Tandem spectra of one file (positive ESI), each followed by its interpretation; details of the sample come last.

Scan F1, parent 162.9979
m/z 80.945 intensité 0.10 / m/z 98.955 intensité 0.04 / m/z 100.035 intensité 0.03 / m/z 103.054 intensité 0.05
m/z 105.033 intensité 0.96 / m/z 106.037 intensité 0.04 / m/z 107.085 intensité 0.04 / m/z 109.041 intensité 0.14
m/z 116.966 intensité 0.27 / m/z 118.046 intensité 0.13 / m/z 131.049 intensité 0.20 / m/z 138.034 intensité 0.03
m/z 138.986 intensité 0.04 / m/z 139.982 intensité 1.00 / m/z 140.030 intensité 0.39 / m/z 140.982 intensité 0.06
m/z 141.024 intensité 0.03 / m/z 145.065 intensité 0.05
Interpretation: Reads as inorganic or metal-containing ion. A better scan would help confirm this. RT 2.6 min.

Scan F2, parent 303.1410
m/z 69.034 intensité 0.02 / m/z 72.044 intensité 0.02 / m/z 87.044 intensité 0.35 <C4H7O2+> / m/z 90.055 intensité 0.03
m/z 99.044 intensité 0.02 / m/z 113.060 intensité 0.60 <C6H9O2+> / m/z 115.039 intensité 0.34 <C5H7O3+> / m/z 118.050 intensité 0.21
m/z 123.080 intensité 0.02 / m/z 129.055 intensité 0.02 / m/z 133.049 intensité 0.04 <C5H9O4+> / m/z 137.060 intensité 0.03 <C8H9O2+>
m/z 151.039 intensité 0.03 <C8H7O3+> / m/z 171.065 intensité 0.06 / m/z 189.075 intensité 0.15 <C8H13O5+> / m/z 231.120 intensité 0.02 <C9H20NaO5+>
m/z 241.144 intensité 0.02 / m/z 303.141 intensité 1.00 <C12H24NaO7+ (precursor)>
Interpretation: Likely formula C12H24O7 ([M+Na]+, ion C12H24NaO7+). Another ion of the same compound would help confirm this. RT 2.7 min.

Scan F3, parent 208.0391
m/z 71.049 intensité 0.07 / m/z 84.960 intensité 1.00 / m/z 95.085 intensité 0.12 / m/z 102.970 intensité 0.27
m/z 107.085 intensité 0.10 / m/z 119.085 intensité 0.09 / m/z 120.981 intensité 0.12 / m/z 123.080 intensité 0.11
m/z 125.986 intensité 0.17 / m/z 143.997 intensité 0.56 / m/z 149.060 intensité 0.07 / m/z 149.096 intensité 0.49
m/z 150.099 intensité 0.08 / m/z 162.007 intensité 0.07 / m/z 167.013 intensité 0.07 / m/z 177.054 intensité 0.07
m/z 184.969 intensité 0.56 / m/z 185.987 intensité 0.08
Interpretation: Low-mass fragments fit 71.049 C4H7O+. RT 2.7 min.

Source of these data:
Acquired on: Q Exactive
Method: C18 positive ESI Q Exactive Plus
Run type: pooled QC
Project: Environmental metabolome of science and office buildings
